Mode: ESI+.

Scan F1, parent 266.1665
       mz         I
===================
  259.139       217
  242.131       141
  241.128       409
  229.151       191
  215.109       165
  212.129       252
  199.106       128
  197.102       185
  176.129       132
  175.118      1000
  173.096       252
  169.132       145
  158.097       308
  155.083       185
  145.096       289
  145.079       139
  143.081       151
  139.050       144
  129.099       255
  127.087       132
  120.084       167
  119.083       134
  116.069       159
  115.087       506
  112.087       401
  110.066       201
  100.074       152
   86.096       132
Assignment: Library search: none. No formula scored well. By mass alone: 158.097 C11H12N+, 115.087 C5H11N2O+, 86.096 C5H12N+. Observed at 142 s.

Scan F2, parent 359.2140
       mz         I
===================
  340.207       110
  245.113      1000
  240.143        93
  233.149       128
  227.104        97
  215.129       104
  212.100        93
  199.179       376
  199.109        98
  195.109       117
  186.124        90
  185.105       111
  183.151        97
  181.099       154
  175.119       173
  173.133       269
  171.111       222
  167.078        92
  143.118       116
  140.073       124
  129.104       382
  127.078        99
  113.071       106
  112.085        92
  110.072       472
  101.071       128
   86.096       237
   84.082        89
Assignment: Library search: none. No formula scored well. By mass alone: 113.071 C5H9N2O+, 101.071 C4H9N2O+, 86.096 C5H12N+. Commonly read as 86.096 (leucine or isoleucine immonium), though other structures fit. Observed at 150 s.

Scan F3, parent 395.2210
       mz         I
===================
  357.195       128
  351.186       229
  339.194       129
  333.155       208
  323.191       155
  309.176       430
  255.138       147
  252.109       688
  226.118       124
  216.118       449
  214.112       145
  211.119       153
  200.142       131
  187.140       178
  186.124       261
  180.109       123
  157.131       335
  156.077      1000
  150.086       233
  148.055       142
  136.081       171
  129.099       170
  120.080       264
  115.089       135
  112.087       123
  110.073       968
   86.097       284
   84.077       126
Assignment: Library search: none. No formula scored well. By mass alone: 120.080 C8H10N+, 86.097 C5H12N+. Commonly read as 120.080 (phenylalanine immonium), 86.097 (leucine or isoleucine immonium), though other structures fit. Observed at 150 s.

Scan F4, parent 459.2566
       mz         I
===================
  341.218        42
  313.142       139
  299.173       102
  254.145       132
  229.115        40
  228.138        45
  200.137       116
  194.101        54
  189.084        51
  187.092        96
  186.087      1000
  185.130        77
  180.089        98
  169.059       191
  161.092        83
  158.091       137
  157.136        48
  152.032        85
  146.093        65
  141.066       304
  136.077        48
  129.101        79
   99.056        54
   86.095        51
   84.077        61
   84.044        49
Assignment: Ion formula probably C19H35N6O7+. A better scan would help confirm this. Confidence 0.73. Observed at 153 s.
Possible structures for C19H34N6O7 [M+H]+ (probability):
- 0.09 CC(C)CC(NC(=O)C(CCC(N)=O)NC(=O)C(CCC(N)=O)NC(=O)C(C)N)C(=O)O (in silico)
- 0.03 CCC(C)C(NC(=O)C(CCC(N)=O)NC(=O)C(CCC(N)=O)NC(=O)C(C)N)C(=O)O (in silico)
- 0.88 other
Peak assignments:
- m/z 341.218 C16H29N4O4+
- m/z 313.142 C17H19N3O3+•
- m/z 254.145 C7H20N5O5+
- m/z 228.138 C15H18NO+
- m/z 194.101 C7H16NO5+
- m/z 186.087 C7H12N3O3+
- m/z 161.092 C6H13N2O3+
- m/z 146.093 C5H12N3O2+
- m/z 141.066 C6H9N2O2+
- m/z 129.101 C6H13N2O+
- m/z 99.056 C4H7N2O+
- m/z 84.044 C4H6NO+

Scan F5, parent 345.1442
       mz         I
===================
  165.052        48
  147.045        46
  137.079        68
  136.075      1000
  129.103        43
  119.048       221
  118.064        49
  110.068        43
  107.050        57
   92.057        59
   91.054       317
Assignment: Tentatively Tyr-Tyr, NC(Cc1ccc(O)cc1)C(=O)NC(Cc1ccc(O)cc1)C(=O)O or a related isomer (C18H20N2O5, [M+H]+). Confidence 0.64. Observed at 156 s.
Possible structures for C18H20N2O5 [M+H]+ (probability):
- 0.64 Tyr-Tyr, NC(Cc1ccc(O)cc1)C(=O)NC(Cc1ccc(O)cc1)C(=O)O
- 0.36 other
Peak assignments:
- m/z 136.075 C8H10NO+
- m/z 119.048 C8H7O+
- m/z 118.064 C8H8N+
- m/z 91.054 C7H7+

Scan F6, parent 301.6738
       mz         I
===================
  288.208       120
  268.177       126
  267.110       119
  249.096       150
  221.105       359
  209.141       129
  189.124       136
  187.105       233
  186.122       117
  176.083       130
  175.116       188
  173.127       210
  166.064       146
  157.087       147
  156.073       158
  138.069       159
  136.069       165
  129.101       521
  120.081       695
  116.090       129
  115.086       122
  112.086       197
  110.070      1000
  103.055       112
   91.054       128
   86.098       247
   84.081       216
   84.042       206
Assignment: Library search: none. No formula scored well. By mass alone: 91.054 C7H7+, 84.081 C5H10N+. Commonly read as 84.081 (lysine or pipecolate immonium), though other structures fit. Observed at 158 s.

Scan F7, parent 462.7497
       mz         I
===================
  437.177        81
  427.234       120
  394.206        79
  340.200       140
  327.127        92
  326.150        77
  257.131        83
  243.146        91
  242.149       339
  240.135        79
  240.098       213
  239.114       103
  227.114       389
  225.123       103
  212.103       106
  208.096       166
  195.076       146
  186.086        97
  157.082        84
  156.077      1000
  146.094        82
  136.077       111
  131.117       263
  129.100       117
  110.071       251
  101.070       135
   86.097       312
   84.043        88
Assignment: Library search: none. No formula scored well. By mass alone: 101.070 C4H9N2O+, 86.097 C5H12N+. Commonly read as 86.097 (leucine or isoleucine immonium), though other structures fit. Observed at 159 s.

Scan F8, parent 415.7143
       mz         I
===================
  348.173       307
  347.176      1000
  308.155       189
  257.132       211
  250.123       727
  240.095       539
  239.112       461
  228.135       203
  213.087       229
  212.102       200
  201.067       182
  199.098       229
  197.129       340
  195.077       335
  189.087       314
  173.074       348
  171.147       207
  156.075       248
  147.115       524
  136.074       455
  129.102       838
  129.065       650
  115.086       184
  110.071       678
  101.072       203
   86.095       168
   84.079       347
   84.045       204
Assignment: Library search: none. No formula scored well. By mass alone: 115.086 C5H11N2O+, 84.045 C4H6NO+. Commonly read as 84.045 (glutamate or glutamine fragment), though other structures fit. Observed at 159 s.

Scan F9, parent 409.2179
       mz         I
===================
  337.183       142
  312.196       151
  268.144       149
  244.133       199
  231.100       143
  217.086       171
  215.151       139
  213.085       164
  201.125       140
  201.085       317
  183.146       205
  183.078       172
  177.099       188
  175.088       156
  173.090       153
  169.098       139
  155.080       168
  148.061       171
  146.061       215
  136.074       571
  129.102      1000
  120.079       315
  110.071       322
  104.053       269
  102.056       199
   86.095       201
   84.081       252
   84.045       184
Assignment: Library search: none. No formula scored well. By mass alone: 129.102 C6H13N2O+, 84.081 C5H10N+, 84.045 C4H6NO+. Commonly read as 84.081 (lysine or pipecolate immonium), 84.045 (glutamate or glutamine fragment), though other structures fit. Observed at 160 s.

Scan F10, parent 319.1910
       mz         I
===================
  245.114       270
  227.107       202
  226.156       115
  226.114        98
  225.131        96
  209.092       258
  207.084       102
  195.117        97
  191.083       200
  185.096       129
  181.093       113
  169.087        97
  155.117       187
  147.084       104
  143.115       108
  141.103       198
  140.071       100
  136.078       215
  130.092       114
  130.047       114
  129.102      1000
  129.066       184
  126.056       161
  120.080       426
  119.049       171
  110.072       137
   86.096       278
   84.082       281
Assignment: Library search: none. No formula scored well. By mass alone: 141.103 C7H13N2O+, 140.071 C7H10NO2+, 120.080 C8H10N+, 86.096 C5H12N+. Commonly read as 120.080 (phenylalanine immonium), 86.096 (leucine or isoleucine immonium), though other structures fit. Observed at 160 s.

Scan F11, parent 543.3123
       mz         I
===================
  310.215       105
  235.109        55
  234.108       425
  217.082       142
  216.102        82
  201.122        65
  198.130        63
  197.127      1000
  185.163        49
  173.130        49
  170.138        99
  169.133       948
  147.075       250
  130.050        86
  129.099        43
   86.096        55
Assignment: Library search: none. Formula candidates: C24H43N6O8+ 0.36; C27H47N2O7S+ 0.08. By mass alone: 147.075 C5H11N2O3+, 130.050 C5H8NO3+, 86.096 C5H12N+. Observed at 162 s.

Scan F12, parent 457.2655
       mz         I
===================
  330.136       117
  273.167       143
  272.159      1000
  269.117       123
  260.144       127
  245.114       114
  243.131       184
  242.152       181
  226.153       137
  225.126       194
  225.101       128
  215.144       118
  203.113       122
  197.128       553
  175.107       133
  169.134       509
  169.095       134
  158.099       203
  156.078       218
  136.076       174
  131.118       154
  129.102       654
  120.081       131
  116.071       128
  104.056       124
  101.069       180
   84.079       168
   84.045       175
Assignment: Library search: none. No formula scored well. By mass alone: 169.134 C9H17N2O+, 136.076 C8H10NO+, 131.118 C6H15N2O+, 129.102 C6H13N2O+, 120.081 C8H10N+, 116.071 C5H10NO2+, 84.079 C5H10N+, 84.045 C4H6NO+. Commonly read as 136.076 (tyrosine immonium), 84.079 (lysine or pipecolate immonium), 84.045 (glutamate or glutamine fragment), though other structures fit. Observed at 165 s.

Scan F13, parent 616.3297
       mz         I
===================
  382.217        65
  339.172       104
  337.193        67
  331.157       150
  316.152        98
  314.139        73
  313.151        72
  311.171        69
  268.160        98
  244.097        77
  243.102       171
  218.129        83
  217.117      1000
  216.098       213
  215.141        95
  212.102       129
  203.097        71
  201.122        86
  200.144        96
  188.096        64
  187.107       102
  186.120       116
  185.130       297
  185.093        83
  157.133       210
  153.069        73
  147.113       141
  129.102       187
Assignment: Ion formula probably C26H46N7O10+. Confidence 0.59. Observed at 166 s.
Peak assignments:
- m/z 268.160 C8H22N5O5+
- m/z 218.129 C12H16N3O+
- m/z 217.117 C9H17N2O4+
- m/z 215.141 C15H19O+
- m/z 212.102 C9H14N3O3+
- m/z 201.122 C9H17N2O3+
- m/z 200.144 C14H18N+
- m/z 187.107 C8H15N2O3+
- m/z 157.133 C8H17N2O+
- m/z 153.069 C12H9+
- m/z 147.113 C6H15N2O2+
- m/z 129.102 C6H13N2O+

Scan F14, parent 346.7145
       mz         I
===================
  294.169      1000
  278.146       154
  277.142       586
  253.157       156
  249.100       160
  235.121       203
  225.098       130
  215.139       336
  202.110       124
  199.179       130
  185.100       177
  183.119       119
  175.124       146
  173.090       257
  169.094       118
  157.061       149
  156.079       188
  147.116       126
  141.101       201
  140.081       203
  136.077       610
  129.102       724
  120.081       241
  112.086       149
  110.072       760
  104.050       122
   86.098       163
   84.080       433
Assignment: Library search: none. No formula scored well. By mass alone: 120.081 C8H10N+, 104.050 C7H6N+, 84.080 C5H10N+. Commonly read as 120.081 (phenylalanine immonium), 84.080 (lysine or pipecolate immonium), though other structures fit. Observed at 170 s.

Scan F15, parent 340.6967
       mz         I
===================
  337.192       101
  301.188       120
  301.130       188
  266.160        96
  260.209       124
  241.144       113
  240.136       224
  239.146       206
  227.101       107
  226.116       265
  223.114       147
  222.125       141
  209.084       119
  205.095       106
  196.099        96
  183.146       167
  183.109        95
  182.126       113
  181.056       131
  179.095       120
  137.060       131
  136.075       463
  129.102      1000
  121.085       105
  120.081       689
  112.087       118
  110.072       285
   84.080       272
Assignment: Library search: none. No formula scored well. By mass alone: 120.081 C8H10N+, 84.080 C5H10N+. Commonly read as 120.081 (phenylalanine immonium), 84.080 (lysine or pipecolate immonium), though other structures fit. Observed at 172 s.

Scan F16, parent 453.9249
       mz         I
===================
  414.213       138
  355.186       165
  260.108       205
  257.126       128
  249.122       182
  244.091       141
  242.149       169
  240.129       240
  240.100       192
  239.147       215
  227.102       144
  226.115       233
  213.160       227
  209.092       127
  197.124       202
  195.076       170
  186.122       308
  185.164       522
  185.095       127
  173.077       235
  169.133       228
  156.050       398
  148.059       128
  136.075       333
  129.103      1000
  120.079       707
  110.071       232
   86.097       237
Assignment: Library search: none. No formula scored well. By mass alone: 129.103 C6H13N2O+, 86.097 C5H12N+. Commonly read as 86.097 (leucine or isoleucine immonium), though other structures fit. Observed at 172 s.

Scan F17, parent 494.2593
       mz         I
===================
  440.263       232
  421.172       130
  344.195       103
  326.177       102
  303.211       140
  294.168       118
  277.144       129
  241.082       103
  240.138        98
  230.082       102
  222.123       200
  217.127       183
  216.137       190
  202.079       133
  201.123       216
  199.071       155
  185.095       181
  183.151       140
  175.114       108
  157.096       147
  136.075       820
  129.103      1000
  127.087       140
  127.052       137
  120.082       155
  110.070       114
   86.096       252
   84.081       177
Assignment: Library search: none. No formula scored well. By mass alone: 129.103 C6H13N2O+, 127.087 C6H11N2O+, 86.096 C5H12N+, 84.081 C5H10N+. Commonly read as 86.096 (leucine or isoleucine immonium), 84.081 (lysine or pipecolate immonium), though other structures fit. Observed at 174 s.

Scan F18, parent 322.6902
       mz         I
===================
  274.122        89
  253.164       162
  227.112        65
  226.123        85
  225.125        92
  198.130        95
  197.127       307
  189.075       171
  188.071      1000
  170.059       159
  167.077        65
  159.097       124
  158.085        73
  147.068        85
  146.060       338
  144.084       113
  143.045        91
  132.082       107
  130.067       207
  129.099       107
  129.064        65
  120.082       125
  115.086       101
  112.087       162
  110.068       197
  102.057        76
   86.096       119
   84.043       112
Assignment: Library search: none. No formula scored well. By mass alone: 115.086 C5H11N2O+, 86.096 C5H12N+. Observed at 174 s.

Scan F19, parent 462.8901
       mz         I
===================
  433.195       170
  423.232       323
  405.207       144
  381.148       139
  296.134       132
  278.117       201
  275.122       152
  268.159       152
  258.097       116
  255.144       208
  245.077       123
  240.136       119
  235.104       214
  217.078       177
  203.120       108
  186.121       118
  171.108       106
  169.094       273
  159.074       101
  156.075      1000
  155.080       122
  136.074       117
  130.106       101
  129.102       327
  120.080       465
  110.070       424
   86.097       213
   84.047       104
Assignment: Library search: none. No formula scored well. By mass alone: 120.080 C8H10N+. Commonly read as 120.080 (phenylalanine immonium), though other structures fit. Observed at 176 s.

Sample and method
Organism or sample type: Mus musculus
Acquired on: maXis
Sample metadata: health: healthy; method: C18 reverse phase, ESI positive, maXis Impact HD; extract: methanol-water (7:3); background: antibiotic treated (ampicillin, vancomycin, neomycin, metronidazole); treatment: gavage of Glycocholic acid; material: stomach
Title: Antibiotic Mice All Tissue
Repository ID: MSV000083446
